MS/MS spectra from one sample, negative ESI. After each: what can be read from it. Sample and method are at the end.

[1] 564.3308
504.3098 (999, C25H47NO7P- (loss of C2H4O2)), 279.2329 (656, C18H31O2-), 78.9590 (269, O3P-)
Best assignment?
Likely formula C26H50NO7P ([M+HCOO]-, ion C27H51NO9P-). Likely class: Glycerophospholipids.

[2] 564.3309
504.3102 (999, C25H47NO7P- (loss of C2H4O2)), 279.2330 (673, C18H31O2-), 564.3328 (331, C27H51NO9P- precursor)
Identity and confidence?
Likely formula C26H50NO7P ([M+HCOO]-, ion C27H51NO9P-). Likely class: Glycerophospholipids.

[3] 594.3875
594.3892 (999, C30H52N5O7- precursor), 279.2330 (230, C18H31O2-), 341.2195 (177, C16H29N4O4-), 152.9960 (130), 241.0120 (91), 469.3396 (82, C24H45N4O5- (loss of C6H7NO2)), 327.2036 (78, C15H27N4O4-)
Annotation?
Likely formula C30H53N5O7 ([M-H]-, ion C30H52N5O7-). Likely class: Peptidomimetics.
Chance of each structure for C30H53N5O7 [M-H]-: CCCCCCCC1OC(=O)C(CC(C)C)NC(=O)C(C(C)C)NC(=O)C(C)NC(=O)C(C)NC(=O)CNC(=O)C1C (10%); emericellamide D, CCCCCCC(C)C1CC(=O)NCC(=O)NC(C(C)C)C(=O)NC(CC(C)C)C(=O)NC(C)C(=O)NC(C)C(=O)O1 (9%); CCCCCCCCC1CC(=O)NCC(=O)NC(C(C)C)C(=O)NC(CC(C)C)C(=O)NC(C)C(=O)NC(C)C(=O)O1 (in silico) (8%); emericellamide C, CCCCCCCC1OC(=O)C(C)NC(=O)C(C)NC(=O)C(CC(C)C)NC(=O)C(C(C)C)NC(=O)CNC(=O)C1C (7%); CCCCCCC(C)C1OC(=O)CNC(=O)C(C)NC(=O)C(CC(C)C)NC(=O)C(C(C)C)NC(=O)CNC(=O)C1C (6%); none of these (60%)

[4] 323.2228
323.2231 (999, C19H31O4- precursor), 261.2226 (181, C18H29O- (loss of CH2O3)), 279.2332 (180, C18H31O2- (loss of CO2))
Best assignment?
Likely formula C19H32O4 ([M-H]-, ion C19H31O4-).

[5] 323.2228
323.2232 (999, C19H31O4- precursor), 261.2227 (179, C18H29O- (loss of CH2O3)), 279.2332 (155, C18H31O2- (loss of CO2))
Identity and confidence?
Likely formula C19H32O4 ([M-H]-, ion C19H31O4-).

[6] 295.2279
295.2282 (999, C18H31O3- precursor), 183.1031 (83, C10H15O3- (loss of C8H16)), 277.2174 (56, C18H29O2- (loss of H2O))
Annotation?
A weak lead: FA 18:2;O, C18H32O3, [M-H]-. A better scan would help confirm this.

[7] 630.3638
630.3665 (999, C30H53ClN5O7- precursor), 594.3879 (778, C30H52N5O7- (loss of HCl)), 341.2196 (381, C16H29N4O4-), 469.3404 (207)
What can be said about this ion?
Likely formula C30H53N5O7 ([M+Cl]-, ion C30H53ClN5O7-).
Chance of each structure for C30H53N5O7 [M+Cl]-: emericellamide C, CCCCCCCC1OC(=O)C(C)NC(=O)C(C)NC(=O)C(CC(C)C)NC(=O)C(C(C)C)NC(=O)CNC(=O)C1C (10%); CCCCCCCC1OC(=O)C(CC(C)C)NC(=O)C(C(C)C)NC(=O)C(C)NC(=O)C(C)NC(=O)CNC(=O)C1C (9%); emericellamide D, CCCCCCC(C)C1CC(=O)NCC(=O)NC(C(C)C)C(=O)NC(CC(C)C)C(=O)NC(C)C(=O)NC(C)C(=O)O1 (7%); CCCCC(C)C1CC(=O)NCC(=O)NC(C(C)C)C(=O)NC(CC(C)C)C(=O)NC(C)C(=O)NC(C(C)C)C(=O)O1 (4%); none of these (70%)

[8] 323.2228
323.2232 (999, C19H31O4- precursor), 261.2225 (187, C18H29O- (loss of CH2O3)), 279.2332 (148, C18H31O2- (loss of CO2))
Which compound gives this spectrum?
Likely formula C19H32O4 ([M-H]-, ion C19H31O4-).

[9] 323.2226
323.2231 (999, C19H31O4- precursor), 261.2224 (215, C18H29O- (loss of CH2O3)), 279.2332 (176, C18H31O2- (loss of CO2))
Best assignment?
Likely formula C19H32O4 ([M-H]-, ion C19H31O4-).

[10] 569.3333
125.0973 (999, C8H13O-), 569.3339 (980, C30H49O10- precursor), 171.1030 (864, C9H15O3-), 415.2344 (766, C21H35O8- (loss of C9H14O2)), 187.0979 (314, C9H15O4-), 261.1346 (138, C12H21O6-), 243.1241 (129, C12H19O5-)
Best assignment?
Best ion formula, uncertain: C30H49O10-.

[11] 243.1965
243.1969 (999, C14H27O3- precursor), 59.0135 (351, C2H3O2- (loss of C12H24O)), 197.1912 (185, C13H25O- (loss of CH2O2))
Annotation?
Composition C14H27O3-; not identified further. Likely class: Fatty Acyls.

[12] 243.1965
243.1967 (999, C14H27O3- precursor), 59.0136 (553, C2H3O2- (loss of C12H24O)), 197.1912 (190, C13H25O- (loss of CH2O2))
Identity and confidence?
Composition C14H27O3-; not identified further. Likely class: Fatty Acyls.

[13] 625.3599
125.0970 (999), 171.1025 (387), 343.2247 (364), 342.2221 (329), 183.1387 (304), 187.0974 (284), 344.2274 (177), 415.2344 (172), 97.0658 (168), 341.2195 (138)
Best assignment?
By mass alone: 171.1025 C9H15O3-, 125.0970 C8H13O-, 97.0658 C6H9O-.

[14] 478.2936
281.2488 (999, C18H33O2- (loss of C5H12NO5P)), 478.2935 (158, C23H45NO7P- precursor), 78.9589 (69, O3P-)
Which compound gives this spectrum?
A weak lead: LPE 18:1, C23H46NO7P, [M-H]-.

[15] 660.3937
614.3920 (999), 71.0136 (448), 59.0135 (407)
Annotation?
Best ion formula, uncertain: C32H57ClN5O7-. The selected precursor is its M+2 isotope peak.

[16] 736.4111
68.9955 (999, CF3-), 112.9857 (960, C2F3O2-)
Best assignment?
Likely formula C32H57N5O7 ([M+CF3COO]-, ion C34H57F3N5O9-). This ion alone may not settle the call.

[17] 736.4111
68.9955 (999, CF3-), 112.9856 (888, C2F3O2-)
What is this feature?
Likely formula C32H57N5O7 ([M+CF3COO]-, ion C34H57F3N5O9-). Likely class: Peptidomimetics. This ion alone may not settle the call.

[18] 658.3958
622.4187 (999, C32H56N5O7- (loss of HCl)), 341.2193 (824, C16H29N4O4-), 497.3708 (450, C26H49N4O5- (loss of C6H8ClNO2)), 210.1612 (312, C11H20N3O-), 228.1716 (299, C11H22N3O2-), 193.1345 (205, C11H17N2O-), 88.0404 (169, C3H6NO2-), 267.1826 (150, C13H23N4O2-), 129.0671 (115, C5H9N2O2-), 129.1033 (93, C6H13N2O-)
Best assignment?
Likely formula C32H57N5O7 ([M+Cl]-, ion C32H57ClN5O7-).

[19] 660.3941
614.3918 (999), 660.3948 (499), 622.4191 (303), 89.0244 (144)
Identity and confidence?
Best ion formula, uncertain: C32H57ClN5O7-. The selected precursor is its M+2 isotope peak.

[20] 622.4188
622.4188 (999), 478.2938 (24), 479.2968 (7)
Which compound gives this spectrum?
Likely formula C32H57N5O7 ([M-H]-, ion C32H56N5O7-). A better scan would help confirm this.

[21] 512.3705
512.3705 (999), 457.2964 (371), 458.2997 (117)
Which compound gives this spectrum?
Composition C27H50N3O6-; not identified further. A better scan would help confirm this.

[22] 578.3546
578.3546 (999, C28H52NO11- precursor), 253.2538 (181, C17H33O-), 72.9930 (68, C2HO3-), 101.0246 (67, C4H5O3-), 99.0089 (67, C4H3O3-), 71.0137 (60, C3H3O2-), 398.2922 (54, C22H40NO5- (loss of C6H12O6)), 59.0135 (52, C2H3O2-), 98.0248 (50, C4H4NO2-)
What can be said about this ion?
Likely formula C28H53NO11 ([M-H]-, ion C28H52NO11-).

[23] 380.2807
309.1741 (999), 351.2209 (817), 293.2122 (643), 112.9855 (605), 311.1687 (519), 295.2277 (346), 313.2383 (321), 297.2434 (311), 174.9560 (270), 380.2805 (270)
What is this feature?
Best ion formula, uncertain: C22H38NO4-. Much of the strong signal is not assigned to this ion.

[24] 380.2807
380.2817 (999, C22H38NO4- precursor), 126.0198 (313, C5H4NO3-), 98.0249 (165, C4H4NO2-)
Best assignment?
Likely formula C22H39NO4 ([M-H]-, ion C22H38NO4-).
Chance of each structure for C22H39NO4 [M-H]-: 3-oxo-N-[(3S)-2-oxooxolan-3-yl]octadecanamide, CCCCCCCCCCCCCCCC(=O)CC(=O)NC1CCOC1=O (15%); none of these (85%)

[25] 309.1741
309.1742 (999, C14H29O5S- precursor), 96.9601 (900, HO4S-), 79.9572 (69)
Identity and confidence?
Likely formula C14H30O5S ([M-H]-, ion C14H29O5S-). Likely class: Organic sulfuric acids and derivatives.
Chance of each structure for C14H30O5S [M-H]-: O=S(=O)(O)OCCCCCCCCCCCCCCO (in silico) (11%); 2-hydroxytetradecyl hydrogen sulfate, CCCCCCCCCCCCC(O)COS(=O)(=O)O (9%); C12-ae1s (tentative), CCCCCCCCCCCCOCCOS(=O)(=O)O (8%); none of these (72%)

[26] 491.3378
459.3122 (999, C28H43O5- (loss of CH4O)), 441.3014 (380, C28H41O4- (loss of CH6O2))
Identity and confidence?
Composition C29H47O6-; not identified further.

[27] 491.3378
293.2124 (999, C18H29O3- (loss of C11H18O3)), 491.3380 (199, C29H47O6- precursor), 294.2156 (192)
Identity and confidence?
Composition C29H47O6-; not identified further. A better scan would help confirm this.

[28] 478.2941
478.2941 (999, C23H45NO7P- precursor), 293.2124 (517, C18H29O3- (loss of C5H16NO4P)), 294.2156 (94)
Identity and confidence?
A weak lead: LPE 18:1, C23H46NO7P, [M-H]-. A better scan would help confirm this.

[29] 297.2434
297.2436 (999, C18H33O3- precursor), 279.2332 (62, C18H31O2- (loss of H2O)), 157.0871 (62, C8H13O3- (loss of C10H20))
Best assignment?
Composition C18H33O3-; not identified further. Likely class: Fatty Acyls.

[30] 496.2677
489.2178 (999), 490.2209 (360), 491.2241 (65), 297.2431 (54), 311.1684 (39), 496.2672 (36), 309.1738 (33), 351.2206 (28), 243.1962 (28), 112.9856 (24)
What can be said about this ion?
Composition C22H43NO9P-; not identified further. A better scan would help confirm this. Much of the strong signal is not assigned to this ion.
